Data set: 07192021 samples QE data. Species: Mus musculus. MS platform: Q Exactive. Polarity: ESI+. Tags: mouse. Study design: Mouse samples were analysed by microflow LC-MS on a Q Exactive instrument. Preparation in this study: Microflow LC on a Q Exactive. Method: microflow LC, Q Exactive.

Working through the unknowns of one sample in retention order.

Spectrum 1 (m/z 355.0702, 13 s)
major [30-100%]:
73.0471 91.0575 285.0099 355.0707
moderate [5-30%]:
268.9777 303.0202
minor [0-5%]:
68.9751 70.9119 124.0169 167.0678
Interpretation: Likely siloxane background ion.

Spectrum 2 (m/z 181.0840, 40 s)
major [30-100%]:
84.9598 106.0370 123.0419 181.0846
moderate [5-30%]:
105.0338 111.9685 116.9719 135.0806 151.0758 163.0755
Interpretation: Tentative composition C8H14NaO3+. The call may need more than this one scan.

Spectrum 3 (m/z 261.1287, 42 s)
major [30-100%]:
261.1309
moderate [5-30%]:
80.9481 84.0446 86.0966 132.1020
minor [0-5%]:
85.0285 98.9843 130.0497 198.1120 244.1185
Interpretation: Formula: undetermined. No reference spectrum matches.

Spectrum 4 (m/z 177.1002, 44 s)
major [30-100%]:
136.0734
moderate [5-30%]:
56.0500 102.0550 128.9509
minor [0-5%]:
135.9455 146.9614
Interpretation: Formula: undetermined. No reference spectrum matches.

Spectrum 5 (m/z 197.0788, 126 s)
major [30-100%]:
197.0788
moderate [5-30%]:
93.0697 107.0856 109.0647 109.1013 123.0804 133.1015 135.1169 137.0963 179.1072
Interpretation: Tentative composition C8H14NaO4+.

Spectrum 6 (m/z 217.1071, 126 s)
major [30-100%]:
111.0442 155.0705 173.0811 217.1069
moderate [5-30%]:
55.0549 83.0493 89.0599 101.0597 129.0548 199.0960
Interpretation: Tentatively Lactone G (AA-DEG), O=C1CCCCC(=O)OCCOCCO1 (C10H16O5, [M+H]+).
Ranked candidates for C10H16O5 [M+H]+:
Lactone G (AA-DEG), O=C1CCCCC(=O)OCCOCCO1 0.62
not listed 0.38
Assigned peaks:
55.0549 C4H7+
83.0493 C5H7O+
89.0599 C4H9O2+
101.0597 C5H9O2+
111.0442 C6H7O2+
129.0548 C6H9O3+ loss of C4H8O2
155.0705 C8H11O3+ loss of C2H6O2
173.0811 C8H13O4+ loss of C2H4O
199.0960 C10H15O4+ loss of H2O
217.1069 C10H17O5+ (precursor)

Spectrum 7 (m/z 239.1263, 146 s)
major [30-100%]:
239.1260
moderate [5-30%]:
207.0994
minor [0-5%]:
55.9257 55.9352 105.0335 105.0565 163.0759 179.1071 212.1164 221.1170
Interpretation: Ion C11H20NaO4+, likely [M+Na]+ of C11H20O4; structure open. This scan alone may not settle the call.
Assigned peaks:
105.0335 C7H5O+
179.1071 C11H15O2+ loss of H5NaO2
207.0994 C10H16NaO3+ loss of CH4O
239.1260 C11H20NaO4+ (precursor)

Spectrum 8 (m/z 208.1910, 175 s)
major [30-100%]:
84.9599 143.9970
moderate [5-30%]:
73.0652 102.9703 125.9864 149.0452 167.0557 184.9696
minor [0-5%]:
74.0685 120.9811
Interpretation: Tentative composition C10H26NO3+. The call may need more than this one scan. Some main peaks are unassigned, so the spectrum may be mixed.

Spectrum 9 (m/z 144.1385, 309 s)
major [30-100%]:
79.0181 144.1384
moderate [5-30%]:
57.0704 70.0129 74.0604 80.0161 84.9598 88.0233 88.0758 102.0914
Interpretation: Ion C8H18NO+, likely [M+H]+ of C8H17NO; structure open.

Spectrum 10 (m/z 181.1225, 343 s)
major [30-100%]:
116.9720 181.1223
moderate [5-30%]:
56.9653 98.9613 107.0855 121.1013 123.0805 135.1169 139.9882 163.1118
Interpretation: Likely Dihydroactinidiolide, CC1(C)CCCC2(C)OC(=O)C=C12 (C11H16O2, [M+H]+).
Ranked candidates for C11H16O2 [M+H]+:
Dihydroactinidiolide, CC1(C)CCCC2(C)OC(=O)C=C12 0.81
not listed 0.19
Assigned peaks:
107.0855 C8H11+ loss of C3H6O2
121.1013 C9H13+ loss of C2H4O2
123.0805 C8H11O+ loss of C3H6O
135.1169 C10H15+ loss of CH2O2
163.1118 C11H15O+ loss of H2O
181.1223 C11H17O2+ (precursor)

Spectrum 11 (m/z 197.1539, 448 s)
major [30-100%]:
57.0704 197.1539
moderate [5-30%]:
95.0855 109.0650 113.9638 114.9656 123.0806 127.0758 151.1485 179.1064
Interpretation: Ion C12H21O2+, likely [M+H]+ of C12H20O2; structure open.
Assigned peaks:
57.0704 C4H9+
95.0855 C7H11+
109.0650 C7H9O+ loss of C5H12O
123.0806 C8H11O+ loss of C4H10O
127.0758 C7H11O2+ loss of C5H10
151.1485 C11H19+ loss of CH2O2
197.1539 C12H21O2+ (precursor)

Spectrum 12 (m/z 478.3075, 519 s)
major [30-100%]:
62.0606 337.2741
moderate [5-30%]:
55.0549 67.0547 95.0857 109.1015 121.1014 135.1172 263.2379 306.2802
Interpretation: Ranked ion formulas (unconfirmed): C27H45NO4P+ (80% of fragment height); C29H40N3O3+ (80% of fragment height). Top candidate: [M+H]+ of C27H44NO4P. Under C27H45NO4P+: fragment formulas: 306.2802 C20H36NO+, 263.2379 C18H31O+, 135.1172 C10H15+, 121.1014 C9H13+, 109.1015 C8H13+, 95.0857 C7H11+, 67.0547 C5H7+, 62.0606 C2H8NO+, 55.0549 C4H7+. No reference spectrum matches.

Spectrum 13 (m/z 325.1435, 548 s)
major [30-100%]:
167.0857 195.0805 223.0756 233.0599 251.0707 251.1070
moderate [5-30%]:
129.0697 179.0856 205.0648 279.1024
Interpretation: Ion C20H21O4+, likely [M+H]+ of C20H20O4; structure open.
Ranked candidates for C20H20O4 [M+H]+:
diethyl (E)-2,3-diphenylbut-2-enedioate, CCOC(=O)C(=C(C(=O)OCC)c1ccccc1)c1ccccc1 0.34
not listed 0.66
Assigned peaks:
129.0697 C10H9+
167.0857 C13H11+
179.0856 C14H11+
195.0805 C14H11O+
205.0648 C15H9O+
223.0756 C15H11O2+
251.0707 C16H11O3+ loss of C4H10O
251.1070 C17H15O2+ loss of C3H6O2
279.1024 C18H15O3+ loss of C2H6O
